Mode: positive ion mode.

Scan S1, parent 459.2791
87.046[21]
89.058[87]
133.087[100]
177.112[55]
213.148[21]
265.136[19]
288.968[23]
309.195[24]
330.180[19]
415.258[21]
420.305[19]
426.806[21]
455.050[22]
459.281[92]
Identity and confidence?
Likely decaethylene glycol, OCCOCCOCCOCCOCCOCCOCCOCCOCCOCCO (C20H42O11, [M+H]+). Some main peaks are unassigned, so the spectrum may be mixed. Observed at 162 s.

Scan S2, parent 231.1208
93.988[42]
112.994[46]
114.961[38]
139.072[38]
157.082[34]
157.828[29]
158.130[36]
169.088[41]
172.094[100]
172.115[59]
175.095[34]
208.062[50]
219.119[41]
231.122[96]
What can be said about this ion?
Ion formula probably C11H19O5+. This scan alone may not settle the call. Some main peaks are unassigned, so the spectrum may be mixed. Observed at 162 s.

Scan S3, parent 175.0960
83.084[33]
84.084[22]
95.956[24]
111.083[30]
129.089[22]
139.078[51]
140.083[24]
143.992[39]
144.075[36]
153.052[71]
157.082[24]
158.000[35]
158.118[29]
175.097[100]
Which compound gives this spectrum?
Likely formula C8H14O4 ([M+H]+, ion C8H15O4+). Some main peaks are unassigned, so the spectrum may be mixed. Observed at 165 s.

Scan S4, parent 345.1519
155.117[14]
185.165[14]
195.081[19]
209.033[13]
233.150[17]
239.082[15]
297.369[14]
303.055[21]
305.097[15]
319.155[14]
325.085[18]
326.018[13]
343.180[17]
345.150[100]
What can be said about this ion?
Ion formula probably C14H26NaO8+. This ion alone may not settle the call. Some main peaks are unassigned, so the spectrum may be mixed. Observed at 165 s.

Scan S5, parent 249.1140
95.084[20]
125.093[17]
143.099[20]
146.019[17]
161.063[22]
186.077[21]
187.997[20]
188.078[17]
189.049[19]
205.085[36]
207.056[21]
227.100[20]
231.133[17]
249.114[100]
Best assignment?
Ion formula probably C14H17O4+. This scan alone may not settle the call. Some main peaks are unassigned, so the spectrum may be mixed. Observed at 166 s.

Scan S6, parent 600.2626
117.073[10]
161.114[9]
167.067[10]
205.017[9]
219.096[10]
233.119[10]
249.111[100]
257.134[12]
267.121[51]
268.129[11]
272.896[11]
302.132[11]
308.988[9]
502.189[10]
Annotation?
[M+NH4]+ of C28H38O13; probably Lyoniresinol 9'-glucoside, COc1cc(C2c3c(cc(OC)c(O)c3OC)CC(CO)C2COC2OC(CO)C(O)C(O)C2O)cc(OC)c1O or a near isomer. Likely class: Lignan glycosides. Confidence 0.90. Observed at 166 s.
Chance of each structure for C28H38O13 [M+NH4]+: 32% Lyoniresinol 9'-glucoside, COc1cc(C2c3c(cc(OC)c(O)c3OC)CC(CO)C2COC2OC(CO)C(O)C(O)C2O)cc(OC)c1O | 19% Lyoniresinol 9-glucoside, COc1cc(C2c3c(cc(OC)c(O)c3OC)CC(COC3OC(CO)C(O)C(O)C3O)C2CO)cc(OC)c1O | 5% COc1cc(C2c3c(cc(OC)c(OC)c3O)CC(COC3OC(CO)C(O)C(O)C3O)C2CO)cc(O)c1OC | 4% COc1cc(C2c3c(cc(OC)c(OC)c3O)CC(CO)C2COC2OC(CO)C(O)C(O)C2O)cc(OC)c1O | 40% none of these

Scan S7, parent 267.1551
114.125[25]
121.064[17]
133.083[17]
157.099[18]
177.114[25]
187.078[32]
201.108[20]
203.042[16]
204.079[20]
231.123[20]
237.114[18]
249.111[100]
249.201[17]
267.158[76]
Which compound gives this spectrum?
Ion formula probably C13H24NaO4+. This ion alone may not settle the call. Some main peaks are unassigned, so the spectrum may be mixed. Observed at 168 s.

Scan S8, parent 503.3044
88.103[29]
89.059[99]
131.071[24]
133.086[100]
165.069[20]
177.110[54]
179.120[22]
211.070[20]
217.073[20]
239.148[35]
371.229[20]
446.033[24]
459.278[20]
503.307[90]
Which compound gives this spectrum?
Likely undecaethylene glycol, OCCOCCOCCOCCOCCOCCOCCOCCOCCOCCOCCO (C22H46O12, [M+H]+). Observed at 168 s.

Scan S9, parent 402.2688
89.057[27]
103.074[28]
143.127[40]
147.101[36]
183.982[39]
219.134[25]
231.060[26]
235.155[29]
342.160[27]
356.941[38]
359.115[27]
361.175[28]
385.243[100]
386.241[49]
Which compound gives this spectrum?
Mass differences fit NH3 to 385.243. Ion formula probably C17H40NO9+. The call may need more than this one scan. Some main peaks are unassigned, so the spectrum may be mixed. Observed at 169 s.

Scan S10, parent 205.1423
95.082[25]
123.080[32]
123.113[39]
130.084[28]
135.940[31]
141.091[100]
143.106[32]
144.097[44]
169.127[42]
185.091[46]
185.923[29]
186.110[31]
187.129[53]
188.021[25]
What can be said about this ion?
Ion formula C10H21O4+; adduct and structure open. This scan alone may not settle the call. Some main peaks are unassigned, so the spectrum may be mixed. Observed at 171 s.

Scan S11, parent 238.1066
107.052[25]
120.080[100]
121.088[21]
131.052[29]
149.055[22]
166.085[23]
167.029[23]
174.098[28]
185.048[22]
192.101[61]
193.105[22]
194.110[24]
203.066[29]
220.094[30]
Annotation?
Mass differences fit CH2O2 to 192.101. Tentatively N-lactoyl-phenylalanine, CC(O)C(=O)NC(Cc1ccccc1)C(=O)O or a related isomer (C12H15NO4, [M+H]+). Observed at 174 s.

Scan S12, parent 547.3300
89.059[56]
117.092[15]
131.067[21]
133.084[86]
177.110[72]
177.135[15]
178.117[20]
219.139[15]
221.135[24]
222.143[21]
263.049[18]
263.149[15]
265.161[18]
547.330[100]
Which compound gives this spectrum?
Ion formula C24H51O13+; adduct and structure open. This scan alone may not settle the call. Some main peaks are unassigned, so the spectrum may be mixed. Observed at 176 s.

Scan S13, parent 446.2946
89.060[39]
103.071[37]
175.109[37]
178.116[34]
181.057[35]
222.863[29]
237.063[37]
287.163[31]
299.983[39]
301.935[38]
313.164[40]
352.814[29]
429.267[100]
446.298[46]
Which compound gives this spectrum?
Mass differences fit NH3 to 429.267. Low-mass fragments fit 89.060 C4H9O2+. Formula: undetermined. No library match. Observed at 177 s.

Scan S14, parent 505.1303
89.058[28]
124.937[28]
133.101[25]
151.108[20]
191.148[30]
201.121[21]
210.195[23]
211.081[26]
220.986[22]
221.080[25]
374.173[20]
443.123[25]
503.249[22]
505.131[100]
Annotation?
Ion formula probably C22H26NaO12+. This ion alone may not settle the call. Some main peaks are unassigned, so the spectrum may be mixed. Observed at 177 s.

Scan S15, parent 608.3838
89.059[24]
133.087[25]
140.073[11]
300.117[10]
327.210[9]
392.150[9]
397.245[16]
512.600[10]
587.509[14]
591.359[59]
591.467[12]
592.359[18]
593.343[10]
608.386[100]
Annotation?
Mass differences fit NH3 to 591.359. Ion formula C26H58NO14+; adduct and structure open. This scan alone may not settle the call. Observed at 178 s.

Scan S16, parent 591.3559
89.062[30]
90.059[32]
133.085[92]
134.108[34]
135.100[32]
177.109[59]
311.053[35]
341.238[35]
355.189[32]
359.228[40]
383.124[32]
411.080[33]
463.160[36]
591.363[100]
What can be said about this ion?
Ion formula C26H55O14+; adduct and structure open. This scan alone may not settle the call. Some main peaks are unassigned, so the spectrum may be mixed. Observed at 179 s.

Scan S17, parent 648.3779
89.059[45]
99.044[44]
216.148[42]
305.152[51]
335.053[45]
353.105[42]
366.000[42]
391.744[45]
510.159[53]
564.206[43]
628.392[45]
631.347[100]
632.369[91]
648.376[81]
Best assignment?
Mass differences fit NH3 to 631.347. Low-mass fragments fit 89.059 C4H9O2+. Formula: undetermined. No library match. Observed at 179 s.

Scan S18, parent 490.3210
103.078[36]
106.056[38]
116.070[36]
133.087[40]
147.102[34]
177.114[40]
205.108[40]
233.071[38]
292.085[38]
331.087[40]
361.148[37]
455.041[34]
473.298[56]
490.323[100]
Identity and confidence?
Ion formula probably C21H48NO11+. This scan alone may not settle the call. Some main peaks are unassigned, so the spectrum may be mixed. Observed at 183 s.

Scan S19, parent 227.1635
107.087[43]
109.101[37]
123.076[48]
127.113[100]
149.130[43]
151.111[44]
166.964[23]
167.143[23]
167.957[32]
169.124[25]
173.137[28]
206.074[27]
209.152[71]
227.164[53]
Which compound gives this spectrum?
Mass differences fit H2O to 209.152, C2H4O2 to 167.143. Ion formula probably C13H23O3+. Observed at 184 s.

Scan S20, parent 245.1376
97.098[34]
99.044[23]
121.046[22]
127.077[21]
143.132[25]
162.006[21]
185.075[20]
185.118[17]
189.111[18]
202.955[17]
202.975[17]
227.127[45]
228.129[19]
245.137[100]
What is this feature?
Mass differences fit H2O to 227.127. Ion formula probably C12H21O5+. This scan alone may not settle the call. Some main peaks are unassigned, so the spectrum may be mixed. Observed at 185 s.

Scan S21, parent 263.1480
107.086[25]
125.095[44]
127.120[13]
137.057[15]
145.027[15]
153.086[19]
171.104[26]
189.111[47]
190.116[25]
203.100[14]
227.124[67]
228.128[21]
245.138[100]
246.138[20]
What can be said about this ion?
Mass differences fit H2O to 245.138. Ion formula probably C12H23O6+. Observed at 186 s.

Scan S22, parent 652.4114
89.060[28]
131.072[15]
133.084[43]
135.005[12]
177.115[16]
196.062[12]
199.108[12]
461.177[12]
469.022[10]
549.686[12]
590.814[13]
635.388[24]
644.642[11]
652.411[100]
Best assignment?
Mass differences fit NH3 to 635.388. Ion formula probably C28H62NO15+. Observed at 187 s.

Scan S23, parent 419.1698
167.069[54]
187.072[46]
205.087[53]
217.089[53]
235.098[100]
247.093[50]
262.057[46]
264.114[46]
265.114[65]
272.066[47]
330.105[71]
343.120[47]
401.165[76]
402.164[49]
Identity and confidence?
Ion formula C22H27O8+; adduct and structure open. This scan alone may not settle the call. Some main peaks are unassigned, so the spectrum may be mixed. Observed at 188 s.

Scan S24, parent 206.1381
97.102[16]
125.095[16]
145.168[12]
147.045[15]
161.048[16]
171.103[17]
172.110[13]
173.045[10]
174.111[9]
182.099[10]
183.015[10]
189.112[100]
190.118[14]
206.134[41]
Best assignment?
Mass differences fit NH3 to 189.112. Ion formula probably C9H20NO4+. Confidence 0.71. Observed at 191 s.

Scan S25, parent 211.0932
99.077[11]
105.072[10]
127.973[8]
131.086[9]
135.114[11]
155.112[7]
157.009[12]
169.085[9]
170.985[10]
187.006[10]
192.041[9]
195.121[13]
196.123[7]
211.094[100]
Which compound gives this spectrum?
Ion formula C9H16NaO4+; adduct and structure open. This ion alone may not settle the call. Observed at 192 s.

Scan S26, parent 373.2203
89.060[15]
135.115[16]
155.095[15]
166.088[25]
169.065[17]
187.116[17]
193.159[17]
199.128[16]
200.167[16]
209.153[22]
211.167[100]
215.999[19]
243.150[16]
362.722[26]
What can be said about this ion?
Mass differences fit C6H10O5 to 211.167, C6H12O6 to 193.159. Ion formula C19H33O7+; adduct and structure open. This scan alone may not settle the call. Some main peaks are unassigned, so the spectrum may be mixed. Observed at 193 s.

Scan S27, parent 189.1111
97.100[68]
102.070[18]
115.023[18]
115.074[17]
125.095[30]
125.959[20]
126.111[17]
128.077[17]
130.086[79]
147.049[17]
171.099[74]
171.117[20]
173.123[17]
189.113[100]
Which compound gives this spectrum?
Mass differences fit H2O to 171.099, CH2O2 + H2O to 125.095. Ion formula C9H17O4+; adduct and structure open. This scan alone may not settle the call. Some main peaks are unassigned, so the spectrum may be mixed. Observed at 194 s.

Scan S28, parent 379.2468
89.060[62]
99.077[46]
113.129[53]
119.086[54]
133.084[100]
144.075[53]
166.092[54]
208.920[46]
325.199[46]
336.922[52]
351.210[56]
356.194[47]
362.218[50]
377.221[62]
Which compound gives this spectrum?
Mass differences fit NH3 to 362.218. Low-mass fragments fit 144.075 C5H10N3O2+, 119.086 C9H11+, 89.060 C4H9O2+. Formula: undetermined. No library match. Observed at 194 s.

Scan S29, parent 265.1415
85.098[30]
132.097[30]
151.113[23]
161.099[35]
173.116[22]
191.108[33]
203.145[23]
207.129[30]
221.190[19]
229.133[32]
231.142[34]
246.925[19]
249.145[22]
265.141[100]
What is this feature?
Ion formula probably C13H22NaO4+. This ion alone may not settle the call. Some main peaks are unassigned, so the spectrum may be mixed. Observed at 196 s.

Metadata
Source: Homo sapiens
MS platform: maXis
Material: skin swab, Foot
Treatment: personal products before study
Clinical group: healthy
Method: C18 positive ESI, maXis Q-TOF
Time: week 0
Study: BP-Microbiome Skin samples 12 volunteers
